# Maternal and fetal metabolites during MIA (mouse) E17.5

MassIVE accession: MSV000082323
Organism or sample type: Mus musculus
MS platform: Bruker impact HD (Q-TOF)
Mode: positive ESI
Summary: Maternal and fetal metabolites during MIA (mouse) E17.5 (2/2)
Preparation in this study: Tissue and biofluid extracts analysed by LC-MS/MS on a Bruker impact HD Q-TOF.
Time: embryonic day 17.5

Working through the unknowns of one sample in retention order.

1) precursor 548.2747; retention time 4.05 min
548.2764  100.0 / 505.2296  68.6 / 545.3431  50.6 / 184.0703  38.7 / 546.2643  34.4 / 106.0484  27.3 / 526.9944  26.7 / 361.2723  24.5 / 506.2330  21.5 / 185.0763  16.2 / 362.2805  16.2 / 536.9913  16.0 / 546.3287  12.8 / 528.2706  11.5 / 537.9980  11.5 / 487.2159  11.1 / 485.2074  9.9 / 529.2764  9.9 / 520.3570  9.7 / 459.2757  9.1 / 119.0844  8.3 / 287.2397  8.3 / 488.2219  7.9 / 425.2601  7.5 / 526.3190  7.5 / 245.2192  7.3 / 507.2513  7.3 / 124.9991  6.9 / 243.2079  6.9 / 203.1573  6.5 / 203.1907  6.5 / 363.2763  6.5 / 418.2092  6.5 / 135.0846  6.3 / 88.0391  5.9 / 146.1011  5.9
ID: Fragments with one fitting formula: 119.0844 C9H11+, 88.0391 C3H6NO2+.

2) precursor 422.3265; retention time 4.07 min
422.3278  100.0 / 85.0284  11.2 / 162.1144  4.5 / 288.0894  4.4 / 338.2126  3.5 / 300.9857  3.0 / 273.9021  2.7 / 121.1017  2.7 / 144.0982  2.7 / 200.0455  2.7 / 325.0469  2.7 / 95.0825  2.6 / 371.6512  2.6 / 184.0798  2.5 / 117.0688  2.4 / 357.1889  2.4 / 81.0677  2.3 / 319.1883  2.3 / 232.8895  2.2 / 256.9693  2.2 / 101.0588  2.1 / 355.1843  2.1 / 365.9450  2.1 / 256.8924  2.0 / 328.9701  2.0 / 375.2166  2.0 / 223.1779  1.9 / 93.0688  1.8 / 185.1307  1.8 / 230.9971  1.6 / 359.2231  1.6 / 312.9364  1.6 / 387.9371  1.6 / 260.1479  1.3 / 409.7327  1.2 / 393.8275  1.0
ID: Fragments with one fitting formula: 117.0688 C9H9+, 93.0688 C7H9+, 85.0284 C4H5O2+.

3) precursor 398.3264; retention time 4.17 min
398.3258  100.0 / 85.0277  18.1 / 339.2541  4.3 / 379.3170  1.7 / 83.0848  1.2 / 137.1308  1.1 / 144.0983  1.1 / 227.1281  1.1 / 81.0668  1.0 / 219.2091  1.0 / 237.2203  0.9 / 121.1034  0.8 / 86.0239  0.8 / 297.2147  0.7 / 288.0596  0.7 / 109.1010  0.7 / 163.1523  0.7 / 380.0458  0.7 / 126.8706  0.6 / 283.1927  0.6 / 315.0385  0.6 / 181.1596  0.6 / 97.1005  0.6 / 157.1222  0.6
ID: The ion is C23H44NO4+. A better scan would help confirm this. (p = 0.96).
Annotated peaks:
  83.0848: C6H11+
  85.0277: C4H5O2+
  86.0239: C3H4NO2+
  219.2091: C16H27+
  227.1281: C12H19O4+
  237.2203: C16H29O+
  398.3258: C23H44NO4+ precursor

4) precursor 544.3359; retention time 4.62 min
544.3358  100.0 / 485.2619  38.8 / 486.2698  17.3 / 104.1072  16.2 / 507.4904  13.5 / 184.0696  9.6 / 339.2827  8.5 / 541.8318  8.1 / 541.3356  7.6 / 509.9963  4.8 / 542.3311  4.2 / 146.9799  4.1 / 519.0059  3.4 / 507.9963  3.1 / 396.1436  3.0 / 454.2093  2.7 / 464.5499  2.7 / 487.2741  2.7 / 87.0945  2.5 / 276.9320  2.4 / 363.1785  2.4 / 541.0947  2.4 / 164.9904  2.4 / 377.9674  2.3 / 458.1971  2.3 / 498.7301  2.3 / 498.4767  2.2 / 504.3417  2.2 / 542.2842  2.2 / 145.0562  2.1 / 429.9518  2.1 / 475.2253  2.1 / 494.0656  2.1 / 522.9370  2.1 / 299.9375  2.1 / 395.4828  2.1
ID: Likely the lipid LPC 18:1 (C26H52NO7P, [M+Na]+). (p = 0.74).
Annotated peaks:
  104.1072: C5H14NO+
  485.2619: C23H43NaO7P+ loss of C3H9N

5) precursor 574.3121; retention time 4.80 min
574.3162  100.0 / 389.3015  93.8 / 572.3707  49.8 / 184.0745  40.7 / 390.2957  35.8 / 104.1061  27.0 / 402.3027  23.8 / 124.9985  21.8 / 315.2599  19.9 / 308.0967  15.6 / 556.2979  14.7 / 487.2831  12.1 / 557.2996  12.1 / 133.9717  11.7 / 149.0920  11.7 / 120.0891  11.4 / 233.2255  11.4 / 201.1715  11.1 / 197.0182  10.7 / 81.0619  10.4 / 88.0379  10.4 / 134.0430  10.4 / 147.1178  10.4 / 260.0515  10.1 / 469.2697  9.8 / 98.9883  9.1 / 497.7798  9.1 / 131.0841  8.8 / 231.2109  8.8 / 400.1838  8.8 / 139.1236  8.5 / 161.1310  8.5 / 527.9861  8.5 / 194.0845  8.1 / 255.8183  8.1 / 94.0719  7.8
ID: Fragments with one fitting formula: 149.0920 C5H13N2O3+, 104.1061 C5H14NO+.

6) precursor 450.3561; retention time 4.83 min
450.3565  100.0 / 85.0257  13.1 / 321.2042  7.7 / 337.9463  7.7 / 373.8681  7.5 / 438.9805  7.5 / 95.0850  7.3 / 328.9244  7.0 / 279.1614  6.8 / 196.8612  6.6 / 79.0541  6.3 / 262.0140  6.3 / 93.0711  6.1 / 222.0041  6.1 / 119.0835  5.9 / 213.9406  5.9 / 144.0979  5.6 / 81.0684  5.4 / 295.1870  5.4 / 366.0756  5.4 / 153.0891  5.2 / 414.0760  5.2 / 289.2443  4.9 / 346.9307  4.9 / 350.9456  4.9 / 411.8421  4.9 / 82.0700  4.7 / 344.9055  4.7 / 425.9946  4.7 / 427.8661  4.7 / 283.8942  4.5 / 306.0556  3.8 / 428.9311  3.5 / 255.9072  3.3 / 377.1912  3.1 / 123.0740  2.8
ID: Fragments with one fitting formula: 95.0850 C7H11+, 79.0541 C6H7+.

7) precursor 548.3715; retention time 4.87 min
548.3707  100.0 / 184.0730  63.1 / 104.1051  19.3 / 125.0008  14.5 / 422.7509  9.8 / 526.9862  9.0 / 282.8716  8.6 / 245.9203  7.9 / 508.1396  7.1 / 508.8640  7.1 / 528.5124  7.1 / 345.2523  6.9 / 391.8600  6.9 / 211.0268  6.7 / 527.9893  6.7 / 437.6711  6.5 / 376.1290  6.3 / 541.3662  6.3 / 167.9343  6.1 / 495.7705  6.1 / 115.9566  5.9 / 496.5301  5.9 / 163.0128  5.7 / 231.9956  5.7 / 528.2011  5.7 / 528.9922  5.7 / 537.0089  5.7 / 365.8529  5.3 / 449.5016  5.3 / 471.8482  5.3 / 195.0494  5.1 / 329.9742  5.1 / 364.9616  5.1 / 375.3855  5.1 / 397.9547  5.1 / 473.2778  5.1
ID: Likely the lipid LPC 20:2 (C28H54NO7P, [M+H]+).

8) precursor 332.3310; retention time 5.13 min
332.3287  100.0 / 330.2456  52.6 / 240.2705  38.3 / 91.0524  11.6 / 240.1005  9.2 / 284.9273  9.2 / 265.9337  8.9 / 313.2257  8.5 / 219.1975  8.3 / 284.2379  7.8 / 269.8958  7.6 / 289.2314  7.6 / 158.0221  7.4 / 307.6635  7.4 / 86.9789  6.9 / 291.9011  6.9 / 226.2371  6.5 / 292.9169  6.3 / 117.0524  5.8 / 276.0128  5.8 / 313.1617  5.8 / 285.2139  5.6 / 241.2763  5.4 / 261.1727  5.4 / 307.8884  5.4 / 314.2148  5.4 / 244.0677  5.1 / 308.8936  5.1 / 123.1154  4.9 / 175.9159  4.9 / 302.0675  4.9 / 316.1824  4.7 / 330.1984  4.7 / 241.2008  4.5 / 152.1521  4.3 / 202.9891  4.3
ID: Ion formula probably C23H42N+.

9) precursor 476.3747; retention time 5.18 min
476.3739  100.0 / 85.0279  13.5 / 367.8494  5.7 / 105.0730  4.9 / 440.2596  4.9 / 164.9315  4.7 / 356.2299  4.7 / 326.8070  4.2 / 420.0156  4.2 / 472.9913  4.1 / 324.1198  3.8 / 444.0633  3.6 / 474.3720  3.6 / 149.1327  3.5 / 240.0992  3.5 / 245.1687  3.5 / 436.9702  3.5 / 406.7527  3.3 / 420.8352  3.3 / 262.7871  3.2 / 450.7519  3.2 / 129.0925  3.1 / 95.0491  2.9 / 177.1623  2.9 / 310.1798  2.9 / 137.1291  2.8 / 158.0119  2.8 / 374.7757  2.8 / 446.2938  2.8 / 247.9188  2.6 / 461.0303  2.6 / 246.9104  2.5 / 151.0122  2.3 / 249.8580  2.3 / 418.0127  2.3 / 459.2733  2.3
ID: Fragments with one fitting formula: 149.1327 C11H17+, 95.0491 C6H7O+, 85.0279 C4H5O2+.

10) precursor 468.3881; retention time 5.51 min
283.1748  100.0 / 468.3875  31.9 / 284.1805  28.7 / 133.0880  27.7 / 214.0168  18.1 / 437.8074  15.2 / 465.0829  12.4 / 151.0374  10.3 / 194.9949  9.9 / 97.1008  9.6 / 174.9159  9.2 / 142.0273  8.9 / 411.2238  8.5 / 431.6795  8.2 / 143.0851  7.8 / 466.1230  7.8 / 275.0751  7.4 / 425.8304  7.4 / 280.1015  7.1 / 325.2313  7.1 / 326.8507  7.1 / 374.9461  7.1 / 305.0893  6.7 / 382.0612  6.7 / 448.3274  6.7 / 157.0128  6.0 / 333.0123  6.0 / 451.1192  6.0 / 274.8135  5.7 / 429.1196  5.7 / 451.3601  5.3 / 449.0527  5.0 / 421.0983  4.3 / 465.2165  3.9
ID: Ion formula probably C24H54NO7+. (p = 0.74).
Annotated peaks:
  97.1008: C7H13+
  143.0851: C11H11+
  283.1748: C12H27O7+
  451.3601: C24H51O7+ loss of NH3
  468.3875: C24H54NO7+ precursor

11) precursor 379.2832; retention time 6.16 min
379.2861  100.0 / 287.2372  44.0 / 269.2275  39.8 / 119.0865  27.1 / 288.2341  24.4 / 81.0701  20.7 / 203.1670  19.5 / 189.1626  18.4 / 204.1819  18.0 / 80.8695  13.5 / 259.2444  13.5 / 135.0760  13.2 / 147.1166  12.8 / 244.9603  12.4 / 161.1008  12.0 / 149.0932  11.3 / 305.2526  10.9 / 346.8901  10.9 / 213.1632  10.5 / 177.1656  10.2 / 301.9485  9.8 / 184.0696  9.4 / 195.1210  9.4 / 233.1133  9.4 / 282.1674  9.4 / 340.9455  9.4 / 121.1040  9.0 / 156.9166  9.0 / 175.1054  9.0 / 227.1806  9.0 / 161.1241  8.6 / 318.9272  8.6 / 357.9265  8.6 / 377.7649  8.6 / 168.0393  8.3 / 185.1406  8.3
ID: Fragments with one fitting formula: 168.0393 C6H6N3O3+, 147.1166 C11H15+, 81.0701 C6H9+.

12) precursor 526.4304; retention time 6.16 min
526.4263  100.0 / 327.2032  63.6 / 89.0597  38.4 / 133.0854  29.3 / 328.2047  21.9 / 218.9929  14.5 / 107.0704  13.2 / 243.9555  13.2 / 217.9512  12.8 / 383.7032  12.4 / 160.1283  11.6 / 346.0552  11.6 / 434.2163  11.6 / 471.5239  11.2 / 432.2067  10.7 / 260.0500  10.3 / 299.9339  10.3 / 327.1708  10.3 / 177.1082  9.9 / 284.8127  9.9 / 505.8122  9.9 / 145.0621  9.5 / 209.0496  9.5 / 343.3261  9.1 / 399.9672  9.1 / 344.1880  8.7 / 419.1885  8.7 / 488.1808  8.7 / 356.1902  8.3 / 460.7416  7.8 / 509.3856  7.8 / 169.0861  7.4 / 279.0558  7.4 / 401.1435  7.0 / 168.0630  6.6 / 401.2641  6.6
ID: Fragments with one fitting formula: 169.0861 C9H13O3+, 133.0854 C6H13O3+, 107.0704 C4H11O3+, 89.0597 C4H9O2+.

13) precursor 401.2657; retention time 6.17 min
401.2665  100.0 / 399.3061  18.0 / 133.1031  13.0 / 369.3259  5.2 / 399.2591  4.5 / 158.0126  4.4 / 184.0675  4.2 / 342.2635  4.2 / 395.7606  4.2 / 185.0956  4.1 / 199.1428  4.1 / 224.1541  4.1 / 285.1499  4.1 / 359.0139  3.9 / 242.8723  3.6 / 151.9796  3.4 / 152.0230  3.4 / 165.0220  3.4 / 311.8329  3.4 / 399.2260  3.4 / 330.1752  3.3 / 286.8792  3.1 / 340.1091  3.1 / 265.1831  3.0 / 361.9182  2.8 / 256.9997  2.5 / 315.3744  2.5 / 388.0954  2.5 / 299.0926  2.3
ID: Ion formula probably C23H38NaO4+. This ion alone may not settle the call.

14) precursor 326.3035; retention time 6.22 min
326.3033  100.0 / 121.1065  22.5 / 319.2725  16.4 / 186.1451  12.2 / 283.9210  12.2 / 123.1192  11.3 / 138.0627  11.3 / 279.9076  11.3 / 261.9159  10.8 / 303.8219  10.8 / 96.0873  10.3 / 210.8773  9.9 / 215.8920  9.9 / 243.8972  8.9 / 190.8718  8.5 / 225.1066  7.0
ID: Ion formula probably C20H40NO2+. A better scan would help confirm this.

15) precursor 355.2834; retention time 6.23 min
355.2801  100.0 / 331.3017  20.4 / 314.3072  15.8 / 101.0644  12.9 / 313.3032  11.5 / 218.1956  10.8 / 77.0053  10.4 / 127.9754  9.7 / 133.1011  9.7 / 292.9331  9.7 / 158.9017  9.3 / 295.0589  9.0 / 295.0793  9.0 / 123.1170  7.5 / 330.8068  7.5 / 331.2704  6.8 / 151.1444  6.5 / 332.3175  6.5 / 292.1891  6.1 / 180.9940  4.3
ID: Fragments with one fitting formula: 133.1011 C10H13+, 123.1170 C9H15+.
